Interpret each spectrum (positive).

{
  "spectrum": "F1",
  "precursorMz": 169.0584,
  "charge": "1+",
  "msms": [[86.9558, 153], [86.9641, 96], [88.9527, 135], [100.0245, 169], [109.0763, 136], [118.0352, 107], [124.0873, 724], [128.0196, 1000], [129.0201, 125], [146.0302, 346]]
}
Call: Composition C5H10N2NaO3+; not identified further. A better scan would help confirm this. Some main peaks are unassigned, so the spectrum may be mixed. Observed at 0.5 min.

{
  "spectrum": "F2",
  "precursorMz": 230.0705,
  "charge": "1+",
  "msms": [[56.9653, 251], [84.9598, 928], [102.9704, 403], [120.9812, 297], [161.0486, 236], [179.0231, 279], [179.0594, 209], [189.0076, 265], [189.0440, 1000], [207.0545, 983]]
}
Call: Reads as calcium adduct ion (CaC8H16NO4+). Observed at 0.5 min.

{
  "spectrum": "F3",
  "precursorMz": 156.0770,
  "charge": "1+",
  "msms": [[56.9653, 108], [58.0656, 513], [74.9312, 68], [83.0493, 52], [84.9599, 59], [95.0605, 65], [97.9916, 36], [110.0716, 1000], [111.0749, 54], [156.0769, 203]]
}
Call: [M+H]+ of C6H9N3O2, probably histidine, NC(Cc1c[nH]cn1)C(=O)O. Likely class: Carboxylic acids and derivatives. A better scan would help confirm this. Observed at 0.6 min.
Chance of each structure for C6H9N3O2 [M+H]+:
- 84% histidine, NC(Cc1c[nH]cn1)C(=O)O
- 16% something else
Assigned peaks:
- 58.0656 C3H8N+ (loss of C3H2N2O2)
- 83.0493 C5H7O+ (loss of CH3N3O)
- 95.0605 C5H7N2+ (loss of CH3NO2)
- 110.0716 C5H8N3+ histidine immonium
- 156.0769 C6H10N3O2+ precursor

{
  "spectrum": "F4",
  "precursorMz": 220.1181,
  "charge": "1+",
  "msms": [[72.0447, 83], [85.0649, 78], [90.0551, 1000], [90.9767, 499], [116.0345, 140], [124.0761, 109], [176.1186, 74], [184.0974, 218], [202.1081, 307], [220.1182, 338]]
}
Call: [M+H]+ of C9H17NO5, probably pantothenic acid, CC(C)(CO)C(O)C(=O)NCCC(=O)O. Observed at 0.6 min.
Chance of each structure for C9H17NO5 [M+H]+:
- 84% pantothenic acid, CC(C)(CO)C(O)C(=O)NCCC(=O)O
- 16% something else
Assigned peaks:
- 72.0447 C3H6NO+
- 85.0649 C5H9O+
- 90.0551 C3H8NO2+
- 116.0345 C4H6NO3+
- 124.0761 C7H10NO+ (loss of C2H8O4)
- 184.0974 C9H14NO3+ (loss of 2 H2O)
- 202.1081 C9H16NO4+ (loss of H2O)
- 220.1182 C9H18NO5+ precursor

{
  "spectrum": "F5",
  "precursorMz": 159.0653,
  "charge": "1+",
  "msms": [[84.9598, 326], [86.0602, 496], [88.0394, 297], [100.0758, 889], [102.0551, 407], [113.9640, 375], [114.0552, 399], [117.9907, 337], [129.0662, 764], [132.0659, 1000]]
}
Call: Small ions: 129.0662 C5H9N2O2+, 114.0552 C5H8NO2+, 102.0551 C4H8NO2+, 88.0394 C3H6NO2+, 86.0602 C4H8NO+. Formula: undetermined. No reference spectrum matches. Observed at 0.5 min.

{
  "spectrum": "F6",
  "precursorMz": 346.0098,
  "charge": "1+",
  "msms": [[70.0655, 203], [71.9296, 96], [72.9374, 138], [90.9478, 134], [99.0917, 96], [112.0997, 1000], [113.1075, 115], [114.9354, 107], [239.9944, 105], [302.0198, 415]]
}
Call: Reads as iron adduct ion (FeC10H14N2O8+). Observed at 0.5 min.

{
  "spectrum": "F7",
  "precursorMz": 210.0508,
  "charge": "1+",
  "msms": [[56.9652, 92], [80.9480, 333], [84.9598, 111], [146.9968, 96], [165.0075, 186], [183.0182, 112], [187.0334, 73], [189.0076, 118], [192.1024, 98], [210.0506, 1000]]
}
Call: Formula: undetermined. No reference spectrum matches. Observed at 0.5 min.

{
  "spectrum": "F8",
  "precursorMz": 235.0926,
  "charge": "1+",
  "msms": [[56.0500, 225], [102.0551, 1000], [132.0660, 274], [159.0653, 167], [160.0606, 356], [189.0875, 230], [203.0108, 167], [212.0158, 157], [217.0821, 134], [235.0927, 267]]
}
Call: [M+H]+ of C8H14N2O6; best candidate, uncertain: Ethylenediaminetriacetic acid, O=C(O)CNCCN(CC(=O)O)CC(=O)O. Likely class: Carboxylic acids and derivatives. Observed at 0.5 min.
Chance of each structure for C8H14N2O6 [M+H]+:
- 69% Ethylenediaminetriacetic acid, O=C(O)CNCCN(CC(=O)O)CC(=O)O
- 31% something else
Assigned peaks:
- 56.0500 C3H6N+
- 102.0551 C4H8NO2+
- 132.0660 C5H10NO3+
- 159.0653 C7H11O4+ (loss of CH4N2O2)
- 160.0606 C6H10NO4+ (loss of C2H5NO2)
- 189.0875 C7H13N2O4+ (loss of CH2O2)
- 217.0821 C8H13N2O5+ (loss of H2O)
- 235.0927 C8H15N2O6+ precursor

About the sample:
Species: Mus musculus
Instrument: Q Exactive
Material: blood plasma
Time: 10 weeks
Study: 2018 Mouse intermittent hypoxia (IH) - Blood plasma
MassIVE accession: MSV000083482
